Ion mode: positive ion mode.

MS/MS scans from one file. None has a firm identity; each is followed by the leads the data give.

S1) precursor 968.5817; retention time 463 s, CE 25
70.0656:17[C4H8N+] 72.0812:12[C4H10N+] 98.0603:2 120.0808:7[C8H10N+] 126.0549:4[C6H8NO2+] 169.1331:6[C9H17N2O+] 171.1125:3[C8H15N2O2+] 195.1124:2[C10H15N2O2+] 197.1282:8[C10H17N2O2+] 199.1072:7[C9H15N2O3+] 217.1331:9[C13H17N2O+] 245.1280:9[C14H17N2O2+] 263.1381:2 279.1696:6[C15H23N2O3+] 280.1649:4[C14H22N3O3+] 296.1959:5 298.1754:19[C14H24N3O4+] 342.1803:2 360.1909:5 369.2492:3 376.2223:9 397.2437:7 473.2748:56 496.3119:11 572.3431:4 968.5793:100[precursor]
What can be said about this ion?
[M+H]+ of C49H77N9O11; a weak lead is CC(C)CC(NC(=O)C(Cc1ccccc1)NC(=O)C1CCCN1C(=O)C1CCCN1C(=O)C(NC(=O)C(NC(=O)C(NC(=O)C1CCCN1C(=O)C(N)C(C)O)C(C)C)C(C)C)C(C)C)C(=O)O or something close to it.
Chance of each structure for C49H77N9O11 [M+H]+: CC(C)CC(NC(=O)C(Cc1ccccc1)NC(=O)C1CCCN1C(=O)C1CCCN1C(=O)C(NC(=O)C(NC(=O)C(NC(=O)C1CCCN1C(=O)C(N)C(C)O)C(C)C)C(C)C)C(C)C)C(=O)O 0.29; none of these 0.71

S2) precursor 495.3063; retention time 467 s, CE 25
55.0344:5 58.0657:4[C3H8N+] 70.0657:6[C4H8N+] 81.0703:3 86.0969:4[C5H12N+] 88.0396:81[C3H6NO2+] 95.0858:5[C7H11+] 109.1014:4[C8H13+] 154.0862:3 191.1786:4[C14H23+] 253.2161:3 390.2628:9 408.2735:24[C23H38NO5+] 449.3017:10[C25H41N2O5+] 477.2960:9[C26H41N2O6+] 495.3061:100[precursor]
Which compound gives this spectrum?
Ion C26H43N2O7+, likely [M+H]+ of C26H42N2O7; structure open. Class: Carboxylic acids and derivatives.

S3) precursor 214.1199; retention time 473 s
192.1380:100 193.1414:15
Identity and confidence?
The ion is C12H17NNaO+. This ion alone may not settle the call. Much of the strong signal is not assigned to this ion.

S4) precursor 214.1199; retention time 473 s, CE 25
81.0700:4[C6H9+] 95.0858:7[C7H11+] 141.0002:4 214.1199:100[precursor]
Best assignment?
Likely DEET, CCN(CC)C(=O)c1cccc(C)c1 (C12H17NO, [M+Na]+). This ion alone may not settle the call.

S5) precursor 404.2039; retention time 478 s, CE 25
101.0498:1 178.0472:1[C7H9NNaO3+] 249.1457:5[C13H22NaO3+] 404.2033:100[precursor]
What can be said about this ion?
Best ion formula, uncertain: C20H31NNaO6+.

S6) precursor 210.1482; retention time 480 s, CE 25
56.0502:14[C3H6N+] 57.0705:58[C4H9+] 67.0548:3 109.0763:6 109.1013:8[C8H13+] 110.0795:6 127.1117:100[C8H15O+] 178.0319:8 192.1576:30 210.1482:35[precursor]
What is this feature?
Ion C12H20NO2+, likely [M+H]+ of C12H19NO2; structure open.
Chance of each structure: CC=C1N=C(CCCCCCC)OC1=O as [M+H]+ (in silico) 0.10; 2-(octanoylamino)but-2-enoic acid, CC=C(NC(=O)CCCCCCC)C(=O)O as [M+H-H2O]+ 0.04; none of these 0.86

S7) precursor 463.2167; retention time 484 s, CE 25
69.0340:100[C4H5O+] 70.0655:4 87.0444:15[C4H7O2+] 101.0598:10[C5H9O2+] 119.0704:7[C5H11O3+] 155.0700:47[C8H11O3+] 173.0805:18[C8H13O4+] 187.0964:3 205.1068:8[C9H17O5+] 241.1060:9 259.1171:12[C12H19O6+] 291.1429:12
What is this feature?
Ion C21H35O11+, likely [M+H]+ of C21H34O11; structure open. Class: Carboxylic acids and derivatives.
Chance of each structure for C21H34O11 [M+H]+: COC(=O)CC(C)OC(=O)CC(C)OC(=O)CC(C)OC(=O)CC(C)OC(=O)CC(C)O (in silico) 0.19; none of these 0.81

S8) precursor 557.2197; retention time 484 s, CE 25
61.9101:1 61.9137:5 96.8870:1 195.0625:11[C8H12NaO4+] 213.0730:5[C8H14NaO5+] 281.0988:19[C12H18NaO6+] 299.1094:8[C12H20NaO7+] 367.1352:9 385.1461:4[C16H26NaO9+] 453.1715:3 471.1828:2[C20H32NaO11+] 557.2192:100[precursor]
Annotation?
Likely CC(O)CC(=O)OC(C)CC(=O)OC(C)CC(=O)OC(C)CC(=O)OC(C)CC(=O)OC(C)CC(=O)O (C24H38O13, [M+Na]+).
Chance of each structure for C24H38O13 [M+Na]+: CC(O)CC(=O)OC(C)CC(=O)OC(C)CC(=O)OC(C)CC(=O)OC(C)CC(=O)OC(C)CC(=O)O 0.79; none of these 0.21

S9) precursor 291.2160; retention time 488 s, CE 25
57.0342:100[C3H5O+] 59.0498:31[C3H7O+] 81.0703:6[C6H9+] 99.0807:31[C6H11O+] 101.0963:5[C6H13O+] 115.0754:10[C6H11O2+] 117.0911:7[C6H13O2+] 157.1221:24[C9H17O2+] 273.1844:3
What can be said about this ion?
[M+H]+ of C15H30O5; a weak lead is C=CCOCC(C)OCC(C)OCC(C)OCC(C)O or something close to it.
Chance of each structure for C15H30O5 [M+H]+: C=CCOCC(C)OCC(C)OCC(C)OCC(C)O 0.40; 2-[2-[2-(2-prop-2-enoxypropoxy)propoxy]propoxy]propan-1-ol, C=CCOC(C)COC(C)COC(C)COC(C)CO 0.18; none of these 0.42

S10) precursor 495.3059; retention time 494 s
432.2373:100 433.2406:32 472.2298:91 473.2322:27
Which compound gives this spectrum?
Best ion formula, uncertain: C26H43N2O7+. A better scan would help confirm this. Much of the strong signal is not assigned to this ion.

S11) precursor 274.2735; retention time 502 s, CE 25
57.0705:3[C4H9+] 70.0657:1 71.0860:1[C5H11+] 84.0448:2 88.0760:4 102.0552:2 102.0915:1 106.0864:4 127.1116:1[C8H15O+] 130.0498:6 148.0602:6 256.2630:4[C16H34NO+] 274.2735:100[precursor]
Identity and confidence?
The ion is C16H36NO2+.

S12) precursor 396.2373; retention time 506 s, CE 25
60.0451:25[C2H6NO+] 69.0703:5[C5H9+] 70.0654:6[C4H8N+] 81.0702:16[C6H9+] 83.0858:6[C6H11+] 91.0542:5[C7H7+] 95.0494:22[C6H7O+] 95.0859:16[C7H11+] 105.0699:5[C8H9+] 107.0854:6[C8H11+] 109.1011:4[C8H13+] 119.0853:9[C9H11+] 121.1008:7[C9H13+] 133.1011:13[C10H13+] 137.0593:9[C8H9O2+] 137.1323:5[C10H17+] 152.0709:15[C8H10NO2+] 154.0860:57[C8H12NO2+] 155.0698:9[C8H11O3+] 161.1322:24[C12H17+] 172.0964:10[C8H14NO3+] 179.1425:19[C12H19O+] 197.1533:15[C12H21O2+] 283.1681:7 297.1833:6 301.1793:12[C19H25O3+] 314.2104:6 324.1946:16 325.1163:7 325.1785:7 342.2055:68[C21H28NO3+] 343.1902:13[C21H27O4+] 360.2162:86[C21H30NO4+] 361.2022:10[C21H29O5+] 378.2265:100 396.2365:34[precursor]
What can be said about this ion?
Ion C21H34NO6+, likely [M+H]+ of C21H33NO6; structure open.

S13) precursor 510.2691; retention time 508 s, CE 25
60.0448:7[C2H6NO+] 81.0702:9[C6H9+] 95.0858:8[C7H11+] 96.0447:16[C5H6NO+] 147.1160:8[C11H15+] 149.1319:7[C11H17+] 152.0706:7[C8H10NO2+] 154.0861:16[C8H12NO2+] 187.1476:8[C14H19+] 198.0754:8[C9H12NO4+] 215.1427:13[C15H19O+] 233.1530:37[C15H21O2+] 235.1683:7 243.1366:7 261.1481:10[C16H21O3+] 293.1741:17[C17H25O4+] 305.1734:15 328.1903:17[C20H26NO3+] 337.2020:15[C19H29O5+] 346.2003:9 388.2450:9 398.2296:11[C21H34O7+•] 414.2262:14[C21H34O8+•] 416.2428:26[C24H34NO5+] 424.2101:16[C22H32O8+•] 442.2197:100[C22H34O9+•] 460.2298:44 461.2146:7 474.2461:35 492.2581:88[C26H38NO8+]
Annotation?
Best ion formula, uncertain: C26H40NO9+.

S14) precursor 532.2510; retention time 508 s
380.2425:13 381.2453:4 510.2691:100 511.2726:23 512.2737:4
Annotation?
Best ion formula, uncertain: C26H39NNaO9+. This ion alone may not settle the call. Much of the strong signal is not assigned to this ion.

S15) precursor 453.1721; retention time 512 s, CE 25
195.0625:13[C8H12NaO4+] 281.0990:25[C12H18NaO6+] 367.1356:11[C16H24NaO8+] 453.1721:100[precursor]
Best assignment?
Tentatively CC1CC(=O)OC(C)CC(=O)OC(C)CC(=O)OC(C)CC(=O)OC(C)CC(=O)O1 (C20H30O10, [M+Na]+). Class: Carboxylic acids and derivatives.
Chance of each structure for C20H30O10 [M+Na]+: CC1CC(=O)OC(C)CC(=O)OC(C)CC(=O)OC(C)CC(=O)OC(C)CC(=O)O1 0.51; CCC1OC(=O)C(CC)OC(=O)C(CC)OC(=O)C(CC)OC(=O)C(CC)OC1=O 0.04; none of these 0.45

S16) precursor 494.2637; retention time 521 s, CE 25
91.0545:5[C7H7+] 93.0702:24[C7H9+] 103.0542:3 121.0647:100[C8H9O+] 131.0490:30[C9H7O+] 138.0913:3 178.0858:5[C10H12NO2+] 210.1121:6[C11H16NO3+] 226.1220:10[C15H16NO+] 268.1325:92[C17H18NO2+] 285.1590:21[C17H21N2O2+] 325.1536:12 339.1693:4 462.2378:7[C27H32N3O4+] 476.2532:7 494.2638:5[precursor]
What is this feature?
Ion C28H36N3O5+, likely [M+H]+ of C28H35N3O5; structure open.
Chance of each structure for C28H35N3O5 [M+H]+: Serratamid, CC=CC=CC=CC(=O)NC(CC(=O)NC(C(=O)C1(C)CC(=O)NC1=O)C(C)CC)c1ccccc1 0.38; none of these 0.62
